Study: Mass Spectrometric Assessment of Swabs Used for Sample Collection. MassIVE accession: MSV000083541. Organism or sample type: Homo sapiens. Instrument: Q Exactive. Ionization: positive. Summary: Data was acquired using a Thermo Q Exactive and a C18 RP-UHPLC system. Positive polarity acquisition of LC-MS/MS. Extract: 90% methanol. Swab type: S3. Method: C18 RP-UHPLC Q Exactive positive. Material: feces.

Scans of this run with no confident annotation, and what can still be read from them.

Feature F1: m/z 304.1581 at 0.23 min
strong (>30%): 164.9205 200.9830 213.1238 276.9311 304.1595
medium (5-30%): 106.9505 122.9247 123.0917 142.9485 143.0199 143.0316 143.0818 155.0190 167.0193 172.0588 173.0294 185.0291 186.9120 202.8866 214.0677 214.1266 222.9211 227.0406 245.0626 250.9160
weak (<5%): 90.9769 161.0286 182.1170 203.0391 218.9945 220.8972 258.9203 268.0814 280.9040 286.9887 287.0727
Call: Tentative composition C13H23N2O6+. What was isolated is the M+1 isotope of that ion.

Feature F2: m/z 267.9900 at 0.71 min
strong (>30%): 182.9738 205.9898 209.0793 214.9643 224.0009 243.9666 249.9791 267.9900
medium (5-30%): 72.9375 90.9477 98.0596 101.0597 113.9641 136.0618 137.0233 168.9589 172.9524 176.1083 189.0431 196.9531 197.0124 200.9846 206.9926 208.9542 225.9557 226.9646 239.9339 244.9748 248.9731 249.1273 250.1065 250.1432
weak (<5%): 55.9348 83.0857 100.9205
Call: Probably not a sample metabolite as such: iron adduct ion, FeC9H10NO5+.

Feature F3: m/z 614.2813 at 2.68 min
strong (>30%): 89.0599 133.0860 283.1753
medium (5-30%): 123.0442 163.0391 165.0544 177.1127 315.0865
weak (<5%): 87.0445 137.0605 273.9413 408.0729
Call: By mass alone: 123.0442 C7H7O2+, 89.0599 C4H9O2+. Often a marker: 89.0599 (polyethylene glycol unit); isomers are possible. Tentative formulas, best first: C29H44NO13+ (87% of fragment height). If right, neutral C29H40O13, [M+NH4]+. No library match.

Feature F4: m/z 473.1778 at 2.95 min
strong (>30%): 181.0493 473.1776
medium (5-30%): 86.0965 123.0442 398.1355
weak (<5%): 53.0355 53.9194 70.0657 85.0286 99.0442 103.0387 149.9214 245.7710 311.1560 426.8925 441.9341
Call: By mass alone: 123.0442 C7H7O2+, 103.0387 C4H7O3+, 86.0965 C5H12N+, 85.0286 C4H5O2+, 70.0657 C4H8N+. Often a marker: 86.0965 (leucine or isoleucine immonium); isomers are possible. No confident formula. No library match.

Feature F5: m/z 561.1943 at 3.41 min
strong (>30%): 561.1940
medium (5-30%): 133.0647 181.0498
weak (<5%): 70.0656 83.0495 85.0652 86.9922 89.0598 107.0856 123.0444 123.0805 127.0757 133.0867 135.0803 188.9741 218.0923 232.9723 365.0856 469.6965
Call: By mass alone: 127.0757 C7H11O2+, 123.0805 C8H11O+, 123.0444 C7H7O2+, 89.0598 C4H9O2+, 70.0656 C4H8N+. Often a marker: 89.0598 (polyethylene glycol unit), 70.0656 (proline immonium); isomers are possible. No confident formula. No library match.

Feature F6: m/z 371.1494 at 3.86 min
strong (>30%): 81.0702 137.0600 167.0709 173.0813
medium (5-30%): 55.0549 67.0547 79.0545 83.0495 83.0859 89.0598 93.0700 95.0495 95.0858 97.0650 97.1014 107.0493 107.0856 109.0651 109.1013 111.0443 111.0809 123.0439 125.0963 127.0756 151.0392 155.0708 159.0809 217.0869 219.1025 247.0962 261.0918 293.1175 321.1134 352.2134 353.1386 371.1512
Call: Precursor loses H2O to 353.1386. Tentative composition C21H23O6+.

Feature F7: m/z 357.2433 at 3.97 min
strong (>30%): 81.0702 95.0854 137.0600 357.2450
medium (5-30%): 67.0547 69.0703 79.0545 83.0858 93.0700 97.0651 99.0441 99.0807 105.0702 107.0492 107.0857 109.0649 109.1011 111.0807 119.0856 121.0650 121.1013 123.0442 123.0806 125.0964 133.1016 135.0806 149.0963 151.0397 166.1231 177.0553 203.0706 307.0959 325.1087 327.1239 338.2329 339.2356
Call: By mass alone: 109.1011 C8H13+, 95.0854 C7H11+, 93.0700 C7H9+, 81.0702 C6H9+, 67.0547 C5H7+. Tentative formulas, best first: C23H33O3+ (81% of fragment height). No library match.

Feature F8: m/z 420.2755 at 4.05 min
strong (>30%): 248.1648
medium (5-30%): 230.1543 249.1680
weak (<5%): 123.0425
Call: Tentative formulas, best first: C24H38NO5+ (78% of fragment height). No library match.
